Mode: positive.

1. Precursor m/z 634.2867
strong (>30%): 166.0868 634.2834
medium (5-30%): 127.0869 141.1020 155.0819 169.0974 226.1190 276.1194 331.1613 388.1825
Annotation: Low-mass fragments fit 169.0974 C8H13N2O2+, 166.0868 C9H12NO2+, 155.0819 C7H11N2O2+, 127.0869 C6H11N2O+. Formula: undetermined. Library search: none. RT 0.7 min.

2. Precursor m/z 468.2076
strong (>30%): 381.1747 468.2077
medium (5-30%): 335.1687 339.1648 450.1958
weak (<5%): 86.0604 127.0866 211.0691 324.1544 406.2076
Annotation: C18H31N5NaO8+; most likely C18H31N5O8 as [M+Na]+. No structure assigned. This ion alone may not settle the call. RT 0.7 min.
Peak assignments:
  127.0866 C6H11N2O+
  339.1648 C13H24N4NaO5+
  381.1747 C15H26N4NaO6+ loss of C3H5NO2
  406.2076 C17H29N5NaO5+ loss of CH2O3
  450.1958 C18H29N5NaO7+ loss of H2O
  468.2077 C18H31N5NaO8+ precursor

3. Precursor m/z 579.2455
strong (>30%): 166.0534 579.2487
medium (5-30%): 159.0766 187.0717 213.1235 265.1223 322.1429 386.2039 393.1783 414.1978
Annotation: C22H39N6O10S+; most likely C22H38N6O10S as [M+H]+. No structure assigned. RT 0.5 min.
Peak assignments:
  159.0766 C6H11N2O3+
  166.0534 C5H12NO3S+
  187.0717 C7H11N2O4+
  213.1235 C10H17N2O3+
  579.2487 C22H39N6O10S+ precursor

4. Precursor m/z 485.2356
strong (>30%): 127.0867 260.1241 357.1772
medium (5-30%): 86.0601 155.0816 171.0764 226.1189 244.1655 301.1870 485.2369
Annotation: C20H33N6O8+; most likely C20H32N6O8 as [M+H]+. No structure assigned. RT 0.5 min.
Peak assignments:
  86.0601 C4H8NO+
  127.0867 C6H11N2O+
  155.0816 C7H11N2O2+
  171.0764 C7H11N2O3+
  226.1189 C10H16N3O3+
  244.1655 C11H22N3O3+
  260.1241 C10H18N3O5+
  301.1870 C13H25N4O4+
  357.1772 C15H25N4O6+
  485.2369 C20H33N6O8+ precursor

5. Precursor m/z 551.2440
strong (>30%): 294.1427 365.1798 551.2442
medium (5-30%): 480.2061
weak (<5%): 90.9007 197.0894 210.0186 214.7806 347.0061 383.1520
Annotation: Best ion formula, uncertain: C22H36N6NaO9+. RT 1.0 min.
Peak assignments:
  197.0894 C7H14N2NaO3+
  294.1427 C12H21N3NaO4+
  480.2061 C19H31N5NaO8+ loss of C3H5NO
  551.2442 C22H36N6NaO9+ precursor

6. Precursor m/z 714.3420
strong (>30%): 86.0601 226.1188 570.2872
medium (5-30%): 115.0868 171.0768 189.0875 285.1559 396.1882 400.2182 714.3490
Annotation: Best ion formula, uncertain: C29H48N9O12+. RT 1.4 min.
Peak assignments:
  86.0601 C4H8NO+
  115.0868 C5H11N2O+
  171.0768 C7H11N2O3+
  226.1188 C10H16N3O3+
  714.3490 C29H48N9O12+ precursor

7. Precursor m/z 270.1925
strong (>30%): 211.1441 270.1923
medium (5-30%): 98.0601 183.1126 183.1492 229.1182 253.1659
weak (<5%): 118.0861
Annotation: [M+H]+ of C12H23N5O2; a weak lead is cyclo(L-Leu-Arg), CC(C)CC1NC(=O)C(CCCNC(=N)N)NC1=O or something close to it. Class: Carboxylic acids and derivatives. RT 0.9 min.
Peak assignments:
  98.0601 C5H8NO+
  183.1126 C9H15N2O2+ loss of C3H9N3
  183.1492 C10H19N2O+ loss of C2H5N3O
  211.1441 C11H19N2O2+ loss of CH5N3
  253.1659 C12H21N4O2+ loss of NH3
  270.1923 C12H24N5O2+ precursor
Candidates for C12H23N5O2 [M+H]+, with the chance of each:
  cyclo(L-Leu-Arg), CC(C)CC1NC(=O)C(CCCNC(=N)N)NC1=O (42%)
  CCC(C)C1NC(=O)C(CCCNC(=N)N)NC1=O (in silico) (8%)
  something else (50%)

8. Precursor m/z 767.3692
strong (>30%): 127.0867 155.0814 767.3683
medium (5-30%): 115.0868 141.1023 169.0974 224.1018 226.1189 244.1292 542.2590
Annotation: Best ion formula, uncertain: C32H51N10O12+. RT 1.2 min.
Peak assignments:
  115.0868 C5H11N2O+
  127.0867 C6H11N2O+
  141.1023 C7H13N2O+
  155.0814 C7H11N2O2+
  169.0974 C8H13N2O2+
  224.1018 C8H12N6O2+•
  226.1189 C10H16N3O3+
  244.1292 C10H18N3O4+
  767.3683 C32H51N10O12+ precursor
Candidates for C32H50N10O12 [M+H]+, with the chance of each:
  CC(NC(=O)C1CCCN1C(=O)CN)C(=O)NCC(=O)N1CCCC1C(=O)NC(CO)C(=O)NCC(=O)N1CCCC1C(=O)NC(C)C(=O)NCC(=O)O (in silico) (12%)
  something else (88%)

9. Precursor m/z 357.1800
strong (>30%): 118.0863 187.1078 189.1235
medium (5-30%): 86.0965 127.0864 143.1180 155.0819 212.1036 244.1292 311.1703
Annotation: Low-mass fragments fit 155.0819 C7H11N2O2+, 143.1180 C7H15N2O+, 118.0863 C5H12NO2+, 86.0965 C5H12N+. Often a marker: 86.0965 (leucine or isoleucine immonium); isomers are possible. Tentative formulas, best first: C20H25N2O4+ (score 0.23, explains 83%). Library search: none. RT 1.1 min.

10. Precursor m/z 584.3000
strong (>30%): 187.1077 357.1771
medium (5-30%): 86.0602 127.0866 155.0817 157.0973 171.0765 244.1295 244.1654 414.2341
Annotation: Low-mass fragments fit 171.0765 C7H11N2O3+, 157.0973 C7H13N2O2+, 155.0817 C7H11N2O2+, 127.0866 C6H11N2O+, 86.0602 C4H8NO+. Formula: undetermined. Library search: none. RT 0.7 min.

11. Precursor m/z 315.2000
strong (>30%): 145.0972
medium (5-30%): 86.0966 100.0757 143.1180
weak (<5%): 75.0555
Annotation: Best ion formula, uncertain: C14H27N4O4+. RT 0.6 min.
Peak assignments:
  86.0966 C5H12N+
  100.0757 C5H10NO+
  143.1180 C7H15N2O+
  145.0972 C6H13N2O2+

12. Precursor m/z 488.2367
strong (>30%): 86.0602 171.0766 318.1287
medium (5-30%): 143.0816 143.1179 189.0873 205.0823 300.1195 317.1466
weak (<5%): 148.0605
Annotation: [M+H]+ of C20H33N5O9; a weak lead is CC(C)CC(NC(=O)CN)C(=O)N1CC(O)CC1C(=O)NCC(=O)NC(CCC(=O)O)C(=O)O or something close to it. Class: Carboxylic acids and derivatives. RT 0.9 min.
Peak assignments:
  86.0602 C4H8NO+
  143.0816 C6H11N2O2+
  143.1179 C7H15N2O+
  148.0605 C5H10NO4+
  171.0766 C7H11N2O3+
  189.0873 C7H13N2O4+
  205.0823 C7H13N2O5+
  300.1195 C12H18N3O6+
  317.1466 C12H21N4O6+
  318.1287 C12H20N3O7+
Candidates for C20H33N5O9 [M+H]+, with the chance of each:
  CC(C)CC(NC(=O)CN)C(=O)N1CC(O)CC1C(=O)NCC(=O)NC(CCC(=O)O)C(=O)O (41%)
  CCC(C)C(NC(=O)CN)C(=O)N1CC(O)CC1C(=O)NCC(=O)NC(CCC(=O)O)C(=O)O (in silico) (4%)
  something else (55%)

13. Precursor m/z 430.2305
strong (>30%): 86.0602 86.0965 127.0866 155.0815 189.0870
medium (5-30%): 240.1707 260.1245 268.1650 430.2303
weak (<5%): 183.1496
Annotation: C18H32N5O7+; most likely C18H31N5O7 as [M+H]+. No structure assigned. Class: Polypeptides. RT 0.9 min.
Peak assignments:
  86.0602 C4H8NO+
  86.0965 C5H12N+
  127.0866 C6H11N2O+
  155.0815 C7H11N2O2+
  183.1496 C10H19N2O+
  189.0870 C7H13N2O4+
  240.1707 C12H22N3O2+
  260.1245 C10H18N3O5+
  268.1650 C13H22N3O3+
  430.2303 C18H32N5O7+ precursor
Candidates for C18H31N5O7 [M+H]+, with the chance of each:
  CC(C)CC(NC(=O)C1CCCN1C(=O)CN)C(=O)NCC(=O)NC(CO)C(=O)O (7%)
  CCC(C)C(NC(=O)C1CCCN1C(=O)CN)C(=O)NCC(=O)NC(CO)C(=O)O (4%)
  something else (89%)

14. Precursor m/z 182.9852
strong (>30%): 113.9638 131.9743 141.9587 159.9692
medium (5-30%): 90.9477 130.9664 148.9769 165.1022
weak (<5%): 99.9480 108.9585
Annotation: Probably not a sample metabolite as such: iron adduct ion, FeC5H7N2O2+. RT 0.8 min.

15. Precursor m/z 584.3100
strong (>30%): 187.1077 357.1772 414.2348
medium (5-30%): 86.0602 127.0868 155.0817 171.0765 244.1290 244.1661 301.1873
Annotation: Low-mass fragments fit 171.0765 C7H11N2O3+, 155.0817 C7H11N2O2+, 127.0868 C6H11N2O+, 86.0602 C4H8NO+. Formula: undetermined. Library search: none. RT 0.9 min.

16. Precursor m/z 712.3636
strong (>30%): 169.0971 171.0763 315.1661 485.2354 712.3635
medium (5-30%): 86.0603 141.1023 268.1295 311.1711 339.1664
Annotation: Low-mass fragments fit 171.0763 C7H11N2O3+, 141.1023 C7H13N2O+, 86.0603 C4H8NO+. Formula: undetermined. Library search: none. RT 1.3 min.

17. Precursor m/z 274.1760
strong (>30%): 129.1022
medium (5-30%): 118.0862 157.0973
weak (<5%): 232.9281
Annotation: [M+H]+ of C12H23N3O4; a weak lead is Gly-Val-Val, CC(C)C(NC(=O)C(NC(=O)CN)C(C)C)C(=O)O or something close to it. RT 0.9 min.
Peak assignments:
  118.0862 C5H12NO2+
  129.1022 C6H13N2O+
  157.0973 C7H13N2O2+
Candidates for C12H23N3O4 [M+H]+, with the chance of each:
  Gly-Val-Val, CC(C)C(NC(=O)C(NC(=O)CN)C(C)C)C(=O)O (63%)
  something else (37%)

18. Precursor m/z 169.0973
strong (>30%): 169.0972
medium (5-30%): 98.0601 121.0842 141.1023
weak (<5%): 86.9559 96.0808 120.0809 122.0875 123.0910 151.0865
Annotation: Composition C8H13N2O2+; not identified further. RT 0.5 min.
Peak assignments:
  96.0808 C6H10N+ loss of C2H3NO2
  98.0601 C5H8NO+ loss of C3H5NO
  141.1023 C7H13N2O+ loss of CO
  151.0865 C8H11N2O+ loss of H2O
  169.0972 C8H13N2O2+ precursor

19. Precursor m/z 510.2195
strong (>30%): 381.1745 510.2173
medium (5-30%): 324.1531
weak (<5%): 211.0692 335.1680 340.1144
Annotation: C20H33N5NaO9+; most likely C20H33N5O9 as [M+Na]+. No structure assigned. This ion alone may not settle the call. RT 1.0 min.
Peak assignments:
  211.0692 C7H12N2NaO4+
  381.1745 C15H26N4NaO6+
  510.2173 C20H33N5NaO9+ precursor

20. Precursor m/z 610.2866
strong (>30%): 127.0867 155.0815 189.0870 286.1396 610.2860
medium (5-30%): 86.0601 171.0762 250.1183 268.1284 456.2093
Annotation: [M+H]+ of C26H39N7O10; a weak lead is NCC(=O)N1CCCC1C(=O)N1CC(O)CC1C(=O)NCC(=O)N1CCCC1C(=O)N1CC(O)CC1C(=O)NCC(=O)O or something close to it. RT 0.5 min.
Peak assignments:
  86.0601 C4H8NO+
  127.0867 C6H11N2O+
  155.0815 C7H11N2O2+
  171.0762 C7H11N2O3+
  189.0870 C7H13N2O4+
  250.1183 C12H16N3O3+
  268.1284 C12H18N3O4+
  286.1396 C12H20N3O5+
  456.2093 C19H30N5O8+
  610.2860 C26H40N7O10+ precursor
Candidates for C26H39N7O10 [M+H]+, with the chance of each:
  NCC(=O)N1CCCC1C(=O)N1CC(O)CC1C(=O)NCC(=O)N1CCCC1C(=O)N1CC(O)CC1C(=O)NCC(=O)O (62%)
  something else (38%)

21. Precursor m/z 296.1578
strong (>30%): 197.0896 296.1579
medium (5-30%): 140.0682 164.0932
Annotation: C12H23N3NaO4+; most likely C12H23N3O4 as [M+Na]+. No structure assigned. RT 1.0 min.
Peak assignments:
  140.0682 C5H11NNaO2+
  197.0896 C7H14N2NaO3+ loss of C5H9NO
  296.1579 C12H23N3NaO4+ precursor
Candidates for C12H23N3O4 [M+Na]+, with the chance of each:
  Gly-Val-Val, CC(C)C(NC(=O)C(NC(=O)CN)C(C)C)C(=O)O (10%)
  Val-Gly-Val, CC(C)C(N)C(=O)NCC(=O)NC(C(=O)O)C(C)C (7%)
  something else (83%)

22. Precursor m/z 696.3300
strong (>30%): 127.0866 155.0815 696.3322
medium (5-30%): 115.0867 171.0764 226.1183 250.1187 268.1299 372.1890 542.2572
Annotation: C29H46N9O11+; most likely C29H45N9O11 as [M+H]+. No structure assigned. RT 0.6 min.
Peak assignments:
  115.0867 C5H11N2O+
  127.0866 C6H11N2O+
  155.0815 C7H11N2O2+
  171.0764 C7H11N2O3+
  226.1183 C10H16N3O3+
  250.1187 C12H16N3O3+
  696.3322 C29H46N9O11+ precursor
Candidates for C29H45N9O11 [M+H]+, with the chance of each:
  CC(NC(=O)CNC(=O)C(CCC(N)=O)NC(=O)C1CCCN1C(=O)CNC(=O)C1CC(O)CN1C(=O)C1CCCN1C(=O)CN)C(=O)O (in silico) (21%)
  something else (79%)

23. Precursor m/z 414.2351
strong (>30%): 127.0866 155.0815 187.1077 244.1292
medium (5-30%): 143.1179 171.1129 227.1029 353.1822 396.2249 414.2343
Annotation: Likely CC(N)C(=O)NC(C(=O)NCC(=O)N1CCCC1C(=O)NC(C)C(=O)O)C(C)C or a close isomer (C18H31N5O6, [M+H]+). Class: Polypeptides. RT 0.6 min.
Peak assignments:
  127.0866 C6H11N2O+
  143.1179 C7H15N2O+
  155.0815 C7H11N2O2+
  171.1129 C8H15N2O2+
  187.1077 C8H15N2O3+
  227.1029 C10H15N2O4+
  244.1292 C10H18N3O4+
  353.1822 C16H25N4O5+ loss of C2H7NO
  396.2249 C18H30N5O5+ loss of H2O
  414.2343 C18H32N5O6+ precursor
Candidates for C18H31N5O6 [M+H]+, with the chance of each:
  CC(N)C(=O)NC(C(=O)NCC(=O)N1CCCC1C(=O)NC(C)C(=O)O)C(C)C (73%)
  something else (27%)

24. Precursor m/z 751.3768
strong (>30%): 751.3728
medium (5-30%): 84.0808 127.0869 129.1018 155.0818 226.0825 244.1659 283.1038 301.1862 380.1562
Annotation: C32H51N10O11+; most likely C32H50N10O11 as [M+H]+. No structure assigned. RT 0.6 min.
Peak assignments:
  84.0808 C5H10N+
  127.0869 C6H11N2O+
  129.1018 C6H13N2O+
  155.0818 C7H11N2O2+
  226.0825 C9H12N3O4+
  244.1659 C11H22N3O3+
  301.1862 C13H25N4O4+
  751.3728 C32H51N10O11+ precursor

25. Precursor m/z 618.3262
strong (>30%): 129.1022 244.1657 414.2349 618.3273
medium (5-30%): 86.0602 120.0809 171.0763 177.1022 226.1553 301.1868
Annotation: Likely NCCCCC(NC(=O)C1CCCN1C(=O)CNC(=O)C1CC(O)CN1C(=O)C(Cc1ccccc1)NC(=O)CN)C(=O)O or a close isomer (C29H43N7O8, [M+H]+). Class: Carboxylic acids and derivatives. RT 1.4 min.
Peak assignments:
  86.0602 C4H8NO+
  120.0809 C8H10N+
  129.1022 C6H13N2O+
  171.0763 C7H11N2O3+
  177.1022 C10H13N2O+
  226.1553 C11H20N3O2+
  244.1657 C11H22N3O3+
  301.1868 C13H25N4O4+
  414.2349 C18H32N5O6+
  618.3273 C29H44N7O8+ precursor
Candidates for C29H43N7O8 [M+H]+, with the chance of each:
  NCCCCC(NC(=O)C1CCCN1C(=O)CNC(=O)C1CC(O)CN1C(=O)C(Cc1ccccc1)NC(=O)CN)C(=O)O (75%)
  something else (25%)

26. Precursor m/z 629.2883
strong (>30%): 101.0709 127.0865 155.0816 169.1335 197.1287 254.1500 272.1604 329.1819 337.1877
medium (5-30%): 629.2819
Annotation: C25H41N8O11+; most likely C25H40N8O11 as [M+H]+. No structure assigned. RT 0.7 min.
Peak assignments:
  101.0709 C4H9N2O+
  127.0865 C6H11N2O+
  155.0816 C7H11N2O2+
  169.1335 C9H17N2O+
  197.1287 C10H17N2O2+
  254.1500 C12H20N3O3+
  272.1604 C12H22N3O4+
  629.2819 C25H41N8O11+ precursor
Candidates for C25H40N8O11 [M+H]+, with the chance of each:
  CC(C)C(NC(=O)C1CCCN1C(=O)CNC(=O)C(CCC(N)=O)NC(=O)C(CC(=O)O)NC(=O)CN)C(=O)NCC(=O)O (in silico) (17%)
  something else (83%)

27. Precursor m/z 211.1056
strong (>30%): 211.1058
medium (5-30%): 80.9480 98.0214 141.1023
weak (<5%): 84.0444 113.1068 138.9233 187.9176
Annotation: Best ion formula, uncertain: C8H16N2NaO3+. Class: Carboxylic acids and derivatives. RT 0.8 min.
Peak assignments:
  84.0444 C4H6NO+
  98.0214 C2H5NNaO2+
  113.1068 C6H13N2+ loss of C2H3NaO3
  141.1023 C7H13N2O+ loss of CH3NaO2
  211.1058 C8H16N2NaO3+ precursor

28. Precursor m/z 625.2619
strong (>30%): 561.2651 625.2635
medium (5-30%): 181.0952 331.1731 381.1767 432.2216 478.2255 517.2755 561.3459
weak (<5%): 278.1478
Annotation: Best ion formula, uncertain: C25H42N6NaO9S+. Class: Polypeptides. This ion alone may not settle the call. RT 1.1 min.
Peak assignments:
  181.0952 C7H14N2NaO2+
  278.1478 C12H21N3NaO3+
  625.2635 C25H42N6NaO9S+ precursor

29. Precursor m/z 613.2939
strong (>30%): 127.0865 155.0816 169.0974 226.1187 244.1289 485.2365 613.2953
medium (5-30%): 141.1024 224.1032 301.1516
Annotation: C25H41N8O10+; most likely C25H40N8O10 as [M+H]+. No structure assigned. Class: Polypeptides. RT 0.6 min.
Peak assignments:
  127.0865 C6H11N2O+
  141.1024 C7H13N2O+
  155.0816 C7H11N2O2+
  169.0974 C8H13N2O2+
  224.1032 C10H14N3O3+
  226.1187 C10H16N3O3+
  244.1289 C10H18N3O4+
  613.2953 C25H41N8O10+ precursor

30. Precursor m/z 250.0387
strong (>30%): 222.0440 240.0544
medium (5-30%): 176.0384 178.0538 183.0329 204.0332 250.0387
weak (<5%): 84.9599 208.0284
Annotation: Probably not a sample metabolite as such: calcium adduct ion, CaC10H12NO4+. RT 0.5 min.

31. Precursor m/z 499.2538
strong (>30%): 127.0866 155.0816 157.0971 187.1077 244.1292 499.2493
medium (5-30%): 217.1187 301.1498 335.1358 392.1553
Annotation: Best ion formula, uncertain: C21H35N6O8+. This scan alone may not settle the call. RT 0.6 min.
Peak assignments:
  127.0866 C6H11N2O+
  155.0816 C7H11N2O2+
  157.0971 C7H13N2O2+
  187.1077 C8H15N2O3+
  244.1292 C10H18N3O4+
  301.1498 C12H21N4O5+
  335.1358 C15H19N4O5+
  499.2493 C21H35N6O8+ precursor

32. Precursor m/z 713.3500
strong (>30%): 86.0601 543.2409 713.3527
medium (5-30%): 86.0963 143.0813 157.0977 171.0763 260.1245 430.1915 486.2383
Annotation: Low-mass fragments fit 171.0763 C7H11N2O3+, 143.0813 C6H11N2O2+, 86.0963 C5H12N+, 86.0601 C4H8NO+. Tentative formulas, best first: C34H53N2O14+ (score 0.14, explains 100%). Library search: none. RT 1.4 min.

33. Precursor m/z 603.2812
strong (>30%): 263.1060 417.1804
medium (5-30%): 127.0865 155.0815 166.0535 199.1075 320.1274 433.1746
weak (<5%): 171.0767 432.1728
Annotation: C25H43N6O9S+; most likely C25H42N6O9S as [M+H]+. No structure assigned. Class: Polypeptides. RT 1.1 min.
Peak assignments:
  127.0865 C6H11N2O+
  155.0815 C7H11N2O2+
  166.0535 C5H12NO3S+
  171.0767 C7H11N2O3+
  199.1075 C9H15N2O3+
  417.1804 C17H29N4O6S+
  432.1728 C16H26N5O9+
  433.1746 C17H29N4O7S+

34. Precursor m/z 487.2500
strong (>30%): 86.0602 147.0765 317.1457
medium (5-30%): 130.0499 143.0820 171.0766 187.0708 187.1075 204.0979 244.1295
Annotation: Low-mass fragments fit 171.0766 C7H11N2O3+, 147.0765 C5H11N2O3+, 130.0499 C5H8NO3+, 86.0602 C4H8NO+. Formula: undetermined. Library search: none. RT 0.8 min.

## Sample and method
Listed for the study as a whole: Pseudomonas, Bacillus
Instrument: Q Exactive
Preparation in this study: Bacteria grown on solid KB agar; agar extracts analysed by LC-MS/MS on a Q Exactive.
Time: 24 h
Dataset: Pseud Bac interaction
